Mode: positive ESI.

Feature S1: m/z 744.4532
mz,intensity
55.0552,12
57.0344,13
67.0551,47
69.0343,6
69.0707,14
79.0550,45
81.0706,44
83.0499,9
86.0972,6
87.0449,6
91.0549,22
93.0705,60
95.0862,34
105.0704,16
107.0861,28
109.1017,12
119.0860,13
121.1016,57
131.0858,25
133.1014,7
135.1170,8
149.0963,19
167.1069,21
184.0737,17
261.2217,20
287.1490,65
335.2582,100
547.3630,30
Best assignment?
Fragment formulas: 335.2582 C21H35O3+, 287.1490 C14H23O6+, 121.1016 C9H13+, 93.0705 C7H9+. C38H66NO13+; most likely C38H62O13 as [M+NH4]+. No structure assigned. Confidence 0.81. Collision energy 27.5.

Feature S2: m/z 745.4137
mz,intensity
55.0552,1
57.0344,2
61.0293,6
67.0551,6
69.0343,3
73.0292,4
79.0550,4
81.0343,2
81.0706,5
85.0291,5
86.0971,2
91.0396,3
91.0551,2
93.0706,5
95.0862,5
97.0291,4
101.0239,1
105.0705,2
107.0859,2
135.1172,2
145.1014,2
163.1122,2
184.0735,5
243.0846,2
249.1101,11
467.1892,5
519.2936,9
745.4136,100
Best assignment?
By mass alone: 95.0862 C7H11+, 85.0291 C4H5O2+, 81.0706 C6H9+. No confident formula. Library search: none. Collision energy 27.5.

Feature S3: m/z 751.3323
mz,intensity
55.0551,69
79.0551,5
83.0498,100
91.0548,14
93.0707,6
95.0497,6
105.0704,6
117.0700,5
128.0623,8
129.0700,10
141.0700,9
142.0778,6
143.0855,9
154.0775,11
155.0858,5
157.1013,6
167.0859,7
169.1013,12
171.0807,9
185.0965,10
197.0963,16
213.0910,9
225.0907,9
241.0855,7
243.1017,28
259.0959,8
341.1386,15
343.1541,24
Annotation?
By mass alone: 169.1013 C13H13+, 91.0548 C7H7+, 83.0498 C5H7O+. No confident formula. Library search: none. Collision energy 27.5.

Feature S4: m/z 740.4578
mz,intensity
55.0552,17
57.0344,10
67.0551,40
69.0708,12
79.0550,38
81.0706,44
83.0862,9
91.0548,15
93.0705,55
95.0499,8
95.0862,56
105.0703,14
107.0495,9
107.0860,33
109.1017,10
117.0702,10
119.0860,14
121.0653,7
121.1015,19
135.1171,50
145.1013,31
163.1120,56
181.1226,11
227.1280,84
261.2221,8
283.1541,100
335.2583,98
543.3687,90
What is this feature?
Assigned ions: 543.3687 C33H51O6+, 335.2583 C21H35O3+, 283.1541 C15H23O5+, 227.1280 C12H19O4+, 163.1120 C11H15O+, 95.0862 C7H11+. Best ion formula, uncertain: C39H66NO12+. Confidence 0.64. Collision energy 27.5.

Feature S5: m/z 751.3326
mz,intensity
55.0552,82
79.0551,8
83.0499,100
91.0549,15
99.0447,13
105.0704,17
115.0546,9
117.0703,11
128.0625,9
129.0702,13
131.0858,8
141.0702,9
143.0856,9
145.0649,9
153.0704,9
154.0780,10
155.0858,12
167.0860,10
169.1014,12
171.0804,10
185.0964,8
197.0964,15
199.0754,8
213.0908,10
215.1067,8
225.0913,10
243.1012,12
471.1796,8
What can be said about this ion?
By mass alone: 105.0704 C8H9+, 91.0549 C7H7+, 83.0499 C5H7O+. No confident formula. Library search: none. Collision energy 27.5.

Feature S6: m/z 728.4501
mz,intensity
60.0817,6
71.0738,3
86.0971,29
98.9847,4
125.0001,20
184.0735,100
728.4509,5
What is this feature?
Fragment formulas: 184.0735 C5H15NO4P+, 125.0001 C2H6O4P+, 86.0971 C5H12N+. A weak lead: PS 32:4, C38H66NO10P, [M+H]+. Confidence 0.67. Collision energy 27.5.

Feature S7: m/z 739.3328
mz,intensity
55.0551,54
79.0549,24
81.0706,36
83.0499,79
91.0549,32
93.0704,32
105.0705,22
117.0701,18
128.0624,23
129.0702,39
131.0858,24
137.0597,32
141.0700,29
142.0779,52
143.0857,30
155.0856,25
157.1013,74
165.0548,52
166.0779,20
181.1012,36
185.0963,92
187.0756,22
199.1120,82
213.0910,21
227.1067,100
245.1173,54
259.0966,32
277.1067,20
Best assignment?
Ranked ion formulas (unconfirmed): C40H51O13+ 0.68. If right, neutral C40H50O13, [M+H]+. If C40H51O13+: main product ions: 227.1067 C15H15O2+, 199.1120 C14H15O+, 185.0963 C13H13O+, 83.0499 C5H7O+. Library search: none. Collision energy 27.5.

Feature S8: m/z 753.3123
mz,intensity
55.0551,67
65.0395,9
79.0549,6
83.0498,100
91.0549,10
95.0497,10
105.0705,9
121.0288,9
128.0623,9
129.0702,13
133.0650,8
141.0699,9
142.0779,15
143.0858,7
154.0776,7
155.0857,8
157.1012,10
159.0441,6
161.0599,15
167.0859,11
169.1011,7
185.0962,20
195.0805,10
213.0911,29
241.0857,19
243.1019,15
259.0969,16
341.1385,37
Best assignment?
Fragments: 341.1385 C20H21O5+, 241.0857 C15H13O3+, 213.0911 C14H13O2+, 185.0962 C13H13O+, 83.0498 C5H7O+, 55.0551 C4H7+. Best ion formula, uncertain: C40H49O14+. Class: Prenol lipids. Confidence 0.90. Collision energy 27.5.

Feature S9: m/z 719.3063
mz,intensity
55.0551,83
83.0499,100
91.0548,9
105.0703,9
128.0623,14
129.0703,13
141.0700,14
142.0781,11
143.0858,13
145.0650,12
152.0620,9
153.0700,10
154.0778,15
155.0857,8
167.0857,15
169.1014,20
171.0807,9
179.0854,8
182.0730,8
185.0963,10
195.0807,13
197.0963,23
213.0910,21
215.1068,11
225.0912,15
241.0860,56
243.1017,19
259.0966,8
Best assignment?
By mass alone: 169.1014 C13H13+, 141.0700 C11H9+, 83.0499 C5H7O+. No confident formula. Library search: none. Collision energy 27.5.

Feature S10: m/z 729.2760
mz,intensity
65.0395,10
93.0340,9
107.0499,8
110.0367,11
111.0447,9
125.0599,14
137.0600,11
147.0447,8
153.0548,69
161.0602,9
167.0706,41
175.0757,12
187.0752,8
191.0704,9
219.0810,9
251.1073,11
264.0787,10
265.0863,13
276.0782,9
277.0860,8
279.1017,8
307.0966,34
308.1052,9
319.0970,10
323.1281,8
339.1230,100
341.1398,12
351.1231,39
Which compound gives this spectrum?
Peaks explained: 339.1230 C20H19O5+, 167.0706 C9H11O3+, 153.0548 C8H9O3+. Best ion formula, uncertain: C37H45O15+. Confidence 0.83. Collision energy 27.5.

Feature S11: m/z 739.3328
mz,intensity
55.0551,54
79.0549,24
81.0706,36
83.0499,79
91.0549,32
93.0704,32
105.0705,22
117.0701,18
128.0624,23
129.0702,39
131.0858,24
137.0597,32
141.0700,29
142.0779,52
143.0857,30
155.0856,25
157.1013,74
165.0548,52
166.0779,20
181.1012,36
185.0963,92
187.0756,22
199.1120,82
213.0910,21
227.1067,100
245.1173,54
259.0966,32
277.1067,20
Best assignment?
Ranked ion formulas (unconfirmed): C40H51O13+ 0.68. If right, neutral C40H50O13, [M+H]+. If C40H51O13+: peaks explained: 227.1067 C15H15O2+, 199.1120 C14H15O+, 185.0963 C13H13O+, 157.1013 C12H13+, 83.0499 C5H7O+, 55.0551 C4H7+. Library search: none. Collision energy 27.5.

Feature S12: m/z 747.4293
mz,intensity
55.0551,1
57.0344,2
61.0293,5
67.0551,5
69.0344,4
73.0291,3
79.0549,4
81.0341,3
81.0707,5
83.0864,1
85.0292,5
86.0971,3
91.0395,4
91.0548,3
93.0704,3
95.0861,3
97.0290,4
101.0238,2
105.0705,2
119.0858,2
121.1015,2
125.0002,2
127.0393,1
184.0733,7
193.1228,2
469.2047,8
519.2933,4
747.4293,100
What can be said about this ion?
By mass alone: 91.0395 C3H7O3+, 85.0292 C4H5O2+, 79.0549 C6H7+. No confident formula. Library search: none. Collision energy 27.5.

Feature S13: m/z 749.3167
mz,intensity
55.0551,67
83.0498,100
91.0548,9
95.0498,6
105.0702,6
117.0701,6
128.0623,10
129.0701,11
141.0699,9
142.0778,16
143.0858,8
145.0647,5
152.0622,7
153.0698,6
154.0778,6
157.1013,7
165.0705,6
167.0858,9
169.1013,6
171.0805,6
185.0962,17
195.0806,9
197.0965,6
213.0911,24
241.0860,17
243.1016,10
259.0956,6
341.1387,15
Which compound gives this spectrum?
By mass alone: 129.0701 C10H9+, 91.0548 C7H7+, 83.0498 C5H7O+. No confident formula. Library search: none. Collision energy 27.5.

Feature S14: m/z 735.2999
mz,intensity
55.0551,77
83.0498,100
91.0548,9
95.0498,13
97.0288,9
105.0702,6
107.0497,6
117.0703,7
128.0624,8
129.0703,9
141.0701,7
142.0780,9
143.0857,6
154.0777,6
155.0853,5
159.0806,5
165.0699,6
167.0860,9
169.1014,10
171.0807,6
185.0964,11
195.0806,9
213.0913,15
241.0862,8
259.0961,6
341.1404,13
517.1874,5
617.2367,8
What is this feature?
By mass alone: 169.1014 C13H13+, 95.0498 C6H7O+, 83.0498 C5H7O+. No confident formula. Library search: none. Collision energy 27.5.

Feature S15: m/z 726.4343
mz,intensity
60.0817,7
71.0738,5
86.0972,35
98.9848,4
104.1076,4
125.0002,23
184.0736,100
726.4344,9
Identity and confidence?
Ranked ion formulas (unconfirmed): C38H65NO10P+ 0.58; C43H61NNaO7+ 0.15. If right, neutral C38H64NO10P, [M+H]+. If C38H65NO10P+: main product ions: 184.0736 C5H15NO4P+, 125.0002 C2H6O4P+, 86.0972 C5H12N+. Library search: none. Collision energy 27.5.

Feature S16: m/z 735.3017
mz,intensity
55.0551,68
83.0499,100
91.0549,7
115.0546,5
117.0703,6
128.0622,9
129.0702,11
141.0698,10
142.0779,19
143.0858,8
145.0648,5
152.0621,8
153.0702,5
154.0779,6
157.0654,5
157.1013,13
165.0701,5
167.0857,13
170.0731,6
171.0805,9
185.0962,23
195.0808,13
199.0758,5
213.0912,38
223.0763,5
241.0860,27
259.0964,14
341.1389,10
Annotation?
By mass alone: 157.1013 C12H13+, 129.0702 C10H9+, 83.0499 C5H7O+. No confident formula. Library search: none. Collision energy 27.5.

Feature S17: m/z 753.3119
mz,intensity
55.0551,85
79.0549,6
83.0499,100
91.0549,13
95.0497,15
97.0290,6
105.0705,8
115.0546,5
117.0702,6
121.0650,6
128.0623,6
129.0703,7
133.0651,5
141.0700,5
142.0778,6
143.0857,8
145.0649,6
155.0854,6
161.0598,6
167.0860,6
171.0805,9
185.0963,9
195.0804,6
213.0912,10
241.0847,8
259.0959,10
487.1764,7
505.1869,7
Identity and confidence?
Main product ions: 213.0912 C14H13O2+, 171.0805 C12H11O+, 95.0497 C6H7O+, 91.0549 C7H7+, 83.0499 C5H7O+, 55.0551 C4H7+. Best ion formula, uncertain: C40H49O14+. Confidence 0.90. Collision energy 27.5.

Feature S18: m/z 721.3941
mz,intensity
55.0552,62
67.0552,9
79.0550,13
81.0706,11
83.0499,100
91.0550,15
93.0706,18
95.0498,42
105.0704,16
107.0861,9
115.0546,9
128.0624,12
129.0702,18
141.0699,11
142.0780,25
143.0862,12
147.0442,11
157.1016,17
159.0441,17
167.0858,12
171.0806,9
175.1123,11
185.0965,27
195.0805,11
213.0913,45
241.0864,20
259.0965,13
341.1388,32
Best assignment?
By mass alone: 129.0702 C10H9+, 95.0498 C6H7O+, 83.0499 C5H7O+. No confident formula. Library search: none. Collision energy 27.5.

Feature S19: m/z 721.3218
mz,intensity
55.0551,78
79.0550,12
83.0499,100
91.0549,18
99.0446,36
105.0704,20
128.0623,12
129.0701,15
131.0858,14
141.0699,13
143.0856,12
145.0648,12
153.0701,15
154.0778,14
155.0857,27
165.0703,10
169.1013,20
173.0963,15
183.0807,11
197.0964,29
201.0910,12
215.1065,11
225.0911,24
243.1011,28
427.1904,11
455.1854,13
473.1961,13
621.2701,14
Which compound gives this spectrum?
Main product ions: 225.0911 C15H13O2+, 197.0964 C14H13O+, 155.0857 C12H11+, 99.0446 C5H7O2+, 83.0499 C5H7O+, 55.0551 C4H7+. Best ion formula, uncertain: C40H49O12+. Confidence 0.85. Collision energy 27.5.

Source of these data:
Study organism: Helianthus annuus
Acquired on: Q Exactive
Study: Reference metabolome of Helianthus annuus, several tissues, redundant spectra removed
